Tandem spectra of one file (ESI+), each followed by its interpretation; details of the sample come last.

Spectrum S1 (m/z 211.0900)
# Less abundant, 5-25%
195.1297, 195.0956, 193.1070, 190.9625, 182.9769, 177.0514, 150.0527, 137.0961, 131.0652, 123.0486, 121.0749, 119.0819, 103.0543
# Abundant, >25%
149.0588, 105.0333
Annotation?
By mass alone: 137.0961 C9H13O+, 103.0543 C8H7+. RT 0.7 min.

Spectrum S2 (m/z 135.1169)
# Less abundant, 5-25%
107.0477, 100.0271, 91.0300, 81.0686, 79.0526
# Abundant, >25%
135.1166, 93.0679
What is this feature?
Ion formula C10H15+; adduct and structure open. RT 3.8 min.

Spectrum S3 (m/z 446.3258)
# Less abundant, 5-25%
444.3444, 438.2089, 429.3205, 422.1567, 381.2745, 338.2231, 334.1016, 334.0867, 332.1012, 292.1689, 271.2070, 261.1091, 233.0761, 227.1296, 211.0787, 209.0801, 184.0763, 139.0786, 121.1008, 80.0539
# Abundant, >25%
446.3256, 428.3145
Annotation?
Ion formula probably C27H44NO4+. RT 3.8 min.

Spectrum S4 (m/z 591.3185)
# Less abundant, 5-25%
589.3394, 589.2893, 468.2406, 467.2356, 448.2162, 406.2104 [C21H30N2O6+•], 353.1892 [C26H25O+], 351.1866, 351.1235 [C21H19O5+], 350.1965 [C19H28NO5+], 349.1952 [C27H25+], 349.1760 [C18H25N2O5+], 300.1441, 273.1261, 261.1401, 251.0968, 215.0238, 197.1093
# Abundant, >25%
591.3183 [precursor], 466.2336 [C26H32N3O5+ loss of C7H11NO], 299.1387 [C17H19N2O3+], 261.1101 [C13H15N3O3+•]
Annotation?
Ion formula probably C33H43N4O6+. Estimated probability 0.57. RT 3.9 min.

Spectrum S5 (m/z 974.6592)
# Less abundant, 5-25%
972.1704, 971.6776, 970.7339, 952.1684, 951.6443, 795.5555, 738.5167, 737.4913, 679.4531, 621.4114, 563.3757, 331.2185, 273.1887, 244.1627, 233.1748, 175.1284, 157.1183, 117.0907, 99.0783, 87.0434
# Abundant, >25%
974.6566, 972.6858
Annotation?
By mass alone: 117.0907 C6H13O2+, 87.0434 C4H7O2+. RT 9.9 min.

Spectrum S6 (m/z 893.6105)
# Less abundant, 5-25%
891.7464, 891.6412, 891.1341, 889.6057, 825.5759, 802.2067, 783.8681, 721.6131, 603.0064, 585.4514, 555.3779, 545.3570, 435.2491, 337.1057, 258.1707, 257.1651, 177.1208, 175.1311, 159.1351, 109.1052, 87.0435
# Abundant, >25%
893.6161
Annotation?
By mass alone: 87.0435 C4H7O2+. RT 10.1 min.

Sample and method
Sample origin: Homo sapiens
MS platform: maXis
Material: feces
Title: Danone fermentation study
Keywords: fecal, fermentation, fermented foods
